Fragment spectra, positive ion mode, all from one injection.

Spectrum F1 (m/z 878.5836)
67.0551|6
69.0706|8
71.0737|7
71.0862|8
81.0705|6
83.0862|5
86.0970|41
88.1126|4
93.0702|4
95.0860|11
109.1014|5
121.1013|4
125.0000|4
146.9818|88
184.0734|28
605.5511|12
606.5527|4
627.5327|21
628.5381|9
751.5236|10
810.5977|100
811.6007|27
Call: By mass alone: 95.0860 C7H11+, 86.0970 C5H12N+, 83.0862 C6H11+, 81.0705 C6H9+, 71.0862 C5H11+, 69.0706 C5H9+, 67.0551 C5H7+. RT 622 s.

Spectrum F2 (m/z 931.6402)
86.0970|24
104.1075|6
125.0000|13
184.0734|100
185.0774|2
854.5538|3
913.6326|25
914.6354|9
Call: Precursor loses H2O to 913.6326. By mass alone: 104.1075 C5H14NO+, 86.0970 C5H12N+. RT 622 s.

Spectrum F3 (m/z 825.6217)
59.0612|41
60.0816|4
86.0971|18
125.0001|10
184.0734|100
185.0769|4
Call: Tentative composition C47H87NO8P+. RT 620 s.

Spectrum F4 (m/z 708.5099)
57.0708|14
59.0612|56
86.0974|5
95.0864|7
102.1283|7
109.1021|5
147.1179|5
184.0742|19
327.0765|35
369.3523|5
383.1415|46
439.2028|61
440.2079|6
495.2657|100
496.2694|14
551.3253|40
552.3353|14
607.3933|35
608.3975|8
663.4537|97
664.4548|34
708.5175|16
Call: Precursor loses C2H7N to 663.4537. By mass alone: 109.1021 C8H13+, 102.1283 C6H16N+, 95.0864 C7H11+, 86.0974 C5H12N+, 59.0612 C2H7N2+, 57.0708 C4H9+. RT 620 s.

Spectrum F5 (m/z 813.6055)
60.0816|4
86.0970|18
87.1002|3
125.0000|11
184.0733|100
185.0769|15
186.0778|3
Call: Tentative composition C45H86N2O8P+. This ion alone may not settle the call. RT 622 s.
Fragment ions: 86.0970: C5H12N+; 125.0000: C2H6O4P+

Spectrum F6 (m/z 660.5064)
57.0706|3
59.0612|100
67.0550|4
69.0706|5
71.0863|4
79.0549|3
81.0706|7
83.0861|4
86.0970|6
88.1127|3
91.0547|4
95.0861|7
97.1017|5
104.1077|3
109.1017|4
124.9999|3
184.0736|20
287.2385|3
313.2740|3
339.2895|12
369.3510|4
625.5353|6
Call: By mass alone: 95.0861 C7H11+, 86.0970 C5H12N+, 81.0706 C6H9+, 69.0706 C5H9+, 59.0612 C2H7N2+. RT 623 s.

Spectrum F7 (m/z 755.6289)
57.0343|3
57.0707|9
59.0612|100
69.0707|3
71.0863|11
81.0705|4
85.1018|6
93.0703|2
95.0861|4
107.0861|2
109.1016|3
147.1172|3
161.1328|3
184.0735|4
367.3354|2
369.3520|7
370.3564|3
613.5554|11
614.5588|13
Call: Tentative composition C47H83N2O5+. This ion alone may not settle the call. RT 620 s.
Fragment ions: 57.0707: C4H9+; 59.0612: C2H7N2+; 71.0863: C5H11+; 85.1018: C6H13+; 369.3520: C27H45+

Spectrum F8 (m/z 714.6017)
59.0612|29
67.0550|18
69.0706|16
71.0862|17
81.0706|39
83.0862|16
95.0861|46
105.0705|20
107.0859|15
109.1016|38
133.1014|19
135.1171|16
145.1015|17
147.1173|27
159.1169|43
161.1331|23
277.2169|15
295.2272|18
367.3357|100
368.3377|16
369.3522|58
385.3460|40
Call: Ion C45H80NO5+, likely [M+NH4]+ of C45H76O5; structure open. A better scan would help confirm this. RT 621 s.
Fragment ions: 67.0550: C5H7+; 69.0706: C5H9+; 71.0862: C5H11+; 81.0706: C6H9+; 83.0862: C6H11+; 95.0861: C7H11+; 105.0705: C8H9+; 107.0859: C8H11+; 109.1016: C8H13+; 133.1014: C10H13+; 135.1171: C10H15+; 145.1015: C11H13+; 147.1173: C11H15+; 159.1169: C12H15+; 161.1331: C12H17+; 277.2169: C18H29O2+; 295.2272: C18H31O3+; 367.3357: C27H43+; 369.3522: C27H45+; 385.3460: C27H45O+

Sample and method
Species: Homo sapiens
Study design: Plasma lipidomics to find lipid biomarkers for non-invasive diagnosis of malignant brain gliomas versus healthy controls. Untargeted LC-MS discovery cohort was analysed, with pooled plasma QC samples run throughout.
Extract: chloroform/methanol (2:1)
Material: plasma
Data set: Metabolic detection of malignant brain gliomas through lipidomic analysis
Keywords: Malignant brain gliomas, Lipidomics
